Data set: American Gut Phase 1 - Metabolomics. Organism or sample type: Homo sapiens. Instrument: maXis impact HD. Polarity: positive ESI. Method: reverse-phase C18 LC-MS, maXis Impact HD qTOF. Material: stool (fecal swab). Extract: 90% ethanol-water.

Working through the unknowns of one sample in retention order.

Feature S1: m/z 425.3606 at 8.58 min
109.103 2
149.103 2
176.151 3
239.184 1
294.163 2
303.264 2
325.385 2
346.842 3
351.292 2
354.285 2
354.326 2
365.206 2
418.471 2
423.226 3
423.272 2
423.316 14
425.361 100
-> Tentative composition C26H49O4+. This scan alone may not settle the call.

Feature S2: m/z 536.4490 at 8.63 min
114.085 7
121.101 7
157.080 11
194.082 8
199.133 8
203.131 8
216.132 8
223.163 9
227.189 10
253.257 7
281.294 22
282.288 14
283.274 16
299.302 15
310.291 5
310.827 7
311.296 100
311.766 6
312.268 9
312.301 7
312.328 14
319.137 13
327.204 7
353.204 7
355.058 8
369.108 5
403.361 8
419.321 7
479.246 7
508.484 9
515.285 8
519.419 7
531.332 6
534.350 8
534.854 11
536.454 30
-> Tentative composition C29H62NO7+. This scan alone may not settle the call. Some main peaks are unassigned, so the spectrum may be mixed.

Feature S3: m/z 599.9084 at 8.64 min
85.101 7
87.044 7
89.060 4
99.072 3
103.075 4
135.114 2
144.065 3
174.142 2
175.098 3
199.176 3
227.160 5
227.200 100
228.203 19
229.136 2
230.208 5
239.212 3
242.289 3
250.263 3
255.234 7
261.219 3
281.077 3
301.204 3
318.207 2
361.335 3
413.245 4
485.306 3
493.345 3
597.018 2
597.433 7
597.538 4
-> By mass alone: 87.044 C4H7O2+, 85.101 C6H13+. No formula scored well. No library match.

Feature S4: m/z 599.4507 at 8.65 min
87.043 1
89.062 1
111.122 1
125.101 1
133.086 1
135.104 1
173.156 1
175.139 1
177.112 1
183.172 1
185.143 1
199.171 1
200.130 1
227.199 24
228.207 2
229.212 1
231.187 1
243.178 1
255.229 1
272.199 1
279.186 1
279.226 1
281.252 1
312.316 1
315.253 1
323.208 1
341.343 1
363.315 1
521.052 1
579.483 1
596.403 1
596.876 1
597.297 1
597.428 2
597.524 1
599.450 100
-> Tentative composition C32H64NaO8+. This ion alone may not settle the call. Confidence 0.74.
Peak assignments: 227.199 C14H27O2+; 315.253 C18H35O4+; 599.450 C32H64NaO8+ (precursor)

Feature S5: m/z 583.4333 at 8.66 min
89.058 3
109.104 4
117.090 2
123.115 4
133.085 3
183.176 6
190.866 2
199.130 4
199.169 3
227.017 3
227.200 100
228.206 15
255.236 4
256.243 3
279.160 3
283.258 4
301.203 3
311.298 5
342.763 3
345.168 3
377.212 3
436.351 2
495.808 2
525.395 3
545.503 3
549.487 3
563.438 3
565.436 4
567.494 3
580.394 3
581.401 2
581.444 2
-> [M+K]+ of C32H64O6; probably 2-[2-[2-(2-dodecoxyethoxy)ethoxy]ethoxy]ethyl dodecanoate, CCCCCCCCCCCCOCCOCCOCCOCCOC(=O)CCCCCCCCCCC or a near isomer. Confidence 0.71.
Peak assignments: 227.200 C14H27O2+
Chance of each structure for C32H64O6 [M+K]+: 2-[2-[2-(2-dodecoxyethoxy)ethoxy]ethoxy]ethyl dodecanoate, CCCCCCCCCCCCOCCOCCOCCOCCOC(=O)CCCCCCCCCCC, p=0.71; none of these, p=0.29

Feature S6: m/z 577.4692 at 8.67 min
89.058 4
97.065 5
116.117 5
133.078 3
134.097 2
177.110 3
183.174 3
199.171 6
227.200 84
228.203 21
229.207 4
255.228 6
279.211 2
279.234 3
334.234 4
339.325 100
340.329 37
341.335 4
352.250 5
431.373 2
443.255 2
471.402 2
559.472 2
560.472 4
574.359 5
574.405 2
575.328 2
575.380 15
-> Tentative composition C32H65O8+. This scan alone may not settle the call. Confidence 0.79.
Peak assignments: 97.065 C6H9O+; 227.200 C14H27O2+; 339.325 C22H43O2+

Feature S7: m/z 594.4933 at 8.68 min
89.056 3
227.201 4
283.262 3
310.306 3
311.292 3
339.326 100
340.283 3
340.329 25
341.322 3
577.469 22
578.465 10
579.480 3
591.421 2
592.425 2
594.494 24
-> Likely formula C32H64O8 ([M+NH4]+, ion C32H68NO8+). Some main peaks are unassigned, so the spectrum may be mixed.

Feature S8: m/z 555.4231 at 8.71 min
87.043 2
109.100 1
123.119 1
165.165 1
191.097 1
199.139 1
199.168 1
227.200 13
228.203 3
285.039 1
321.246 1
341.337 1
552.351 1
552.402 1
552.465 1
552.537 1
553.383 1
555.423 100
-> Tentative composition C30H60NaO7+. This scan alone may not settle the call. Confidence 0.72.
Peak assignments: 87.043 C4H7O2+; 199.168 C12H23O2+; 227.200 C14H27O2+; 555.423 C30H60NaO7+ (precursor)

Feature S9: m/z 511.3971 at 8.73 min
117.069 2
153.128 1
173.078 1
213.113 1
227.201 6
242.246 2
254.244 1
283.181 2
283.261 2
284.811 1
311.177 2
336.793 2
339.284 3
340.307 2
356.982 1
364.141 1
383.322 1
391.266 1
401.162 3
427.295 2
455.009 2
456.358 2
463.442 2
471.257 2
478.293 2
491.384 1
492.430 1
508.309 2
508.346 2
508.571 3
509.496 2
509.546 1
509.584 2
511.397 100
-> Tentative composition C28H56NaO6+. This scan alone may not settle the call.

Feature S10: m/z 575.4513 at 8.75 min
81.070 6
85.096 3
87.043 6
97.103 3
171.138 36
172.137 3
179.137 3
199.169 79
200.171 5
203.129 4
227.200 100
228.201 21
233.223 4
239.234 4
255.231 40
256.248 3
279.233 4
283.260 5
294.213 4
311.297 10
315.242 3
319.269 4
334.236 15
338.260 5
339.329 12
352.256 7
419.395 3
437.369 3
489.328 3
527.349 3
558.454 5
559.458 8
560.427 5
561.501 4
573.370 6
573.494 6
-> [M+H]+ of C32H62O8; a weak lead is CCCCCCCCCCCC(=O)OCCOCCOCCOCCOCCOC(=O)CCCCCCCCC or something close to it. Confidence 0.67.
Peak assignments: 81.070 C6H9+; 87.043 C4H7O2+; 171.138 C10H19O2+; 199.169 C12H23O2+; 227.200 C14H27O2+; 255.231 C16H31O2+
Chance of each structure for C32H62O8 [M+H]+: CCCCCCCCCCCC(=O)OCCOCCOCCOCCOCCOC(=O)CCCCCCCCC, p=0.67; none of these, p=0.33

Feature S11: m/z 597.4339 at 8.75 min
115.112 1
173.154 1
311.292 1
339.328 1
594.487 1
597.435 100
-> Tentative composition C32H62NaO8+. This ion alone may not settle the call. Confidence 0.77.
Peak assignments: 115.112 C7H15O+; 173.154 C10H21O2+; 311.292 C20H39O2+; 597.435 C32H62NaO8+ (precursor)

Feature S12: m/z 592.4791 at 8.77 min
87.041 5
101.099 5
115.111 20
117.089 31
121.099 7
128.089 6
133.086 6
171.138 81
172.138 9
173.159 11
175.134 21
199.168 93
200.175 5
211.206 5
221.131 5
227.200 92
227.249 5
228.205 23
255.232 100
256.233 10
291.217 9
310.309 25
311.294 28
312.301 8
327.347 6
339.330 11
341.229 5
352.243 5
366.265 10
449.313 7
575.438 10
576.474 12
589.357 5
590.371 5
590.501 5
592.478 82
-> Tentative composition C32H66NO8+. This ion alone may not settle the call. Confidence 0.62.
Peak assignments: 115.111 C7H15O+; 171.138 C10H19O2+; 175.134 C9H19O3+; 199.168 C12H23O2+; 211.206 C14H27O+; 221.131 C17H17+; 227.200 C14H27O2+; 255.232 C16H31O2+; 291.217 C15H31O5+; 310.309 C20H40NO+; 311.294 C20H39O2+; 592.478 C32H66NO8+ (precursor)

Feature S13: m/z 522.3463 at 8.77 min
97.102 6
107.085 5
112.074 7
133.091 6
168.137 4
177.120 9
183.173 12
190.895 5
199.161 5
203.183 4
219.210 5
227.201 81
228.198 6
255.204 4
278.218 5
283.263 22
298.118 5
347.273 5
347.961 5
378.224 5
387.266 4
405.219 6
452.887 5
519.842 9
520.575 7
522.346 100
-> By mass alone: 107.085 C8H11+, 97.102 C7H13+. No formula scored well. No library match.

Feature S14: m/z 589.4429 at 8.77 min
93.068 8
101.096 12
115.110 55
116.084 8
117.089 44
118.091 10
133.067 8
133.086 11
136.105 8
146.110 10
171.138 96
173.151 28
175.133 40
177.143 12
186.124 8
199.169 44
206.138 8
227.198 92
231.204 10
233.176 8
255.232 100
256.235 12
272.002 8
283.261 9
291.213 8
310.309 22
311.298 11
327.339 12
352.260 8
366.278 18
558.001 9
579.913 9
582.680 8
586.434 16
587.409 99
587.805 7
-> Tentative composition C36H61O6+. This scan alone may not settle the call. Some main peaks are unassigned, so the spectrum may be mixed.

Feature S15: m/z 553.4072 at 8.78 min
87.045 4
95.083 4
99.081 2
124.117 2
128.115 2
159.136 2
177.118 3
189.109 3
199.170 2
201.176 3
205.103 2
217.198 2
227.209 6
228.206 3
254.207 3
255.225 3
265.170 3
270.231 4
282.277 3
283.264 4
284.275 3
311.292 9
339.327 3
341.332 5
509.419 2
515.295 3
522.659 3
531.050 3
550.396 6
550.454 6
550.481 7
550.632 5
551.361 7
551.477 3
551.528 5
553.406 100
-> Tentative composition C30H58NaO7+. This scan alone may not settle the call.

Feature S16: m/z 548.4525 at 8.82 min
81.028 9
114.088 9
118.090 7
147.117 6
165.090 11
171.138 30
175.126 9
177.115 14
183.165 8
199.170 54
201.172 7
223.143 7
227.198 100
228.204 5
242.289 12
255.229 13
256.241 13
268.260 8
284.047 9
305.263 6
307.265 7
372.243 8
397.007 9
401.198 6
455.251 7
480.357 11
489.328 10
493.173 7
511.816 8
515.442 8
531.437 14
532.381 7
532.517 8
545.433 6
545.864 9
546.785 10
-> Tentative composition C30H62NO7+. This scan alone may not settle the call. Some main peaks are unassigned, so the spectrum may be mixed.
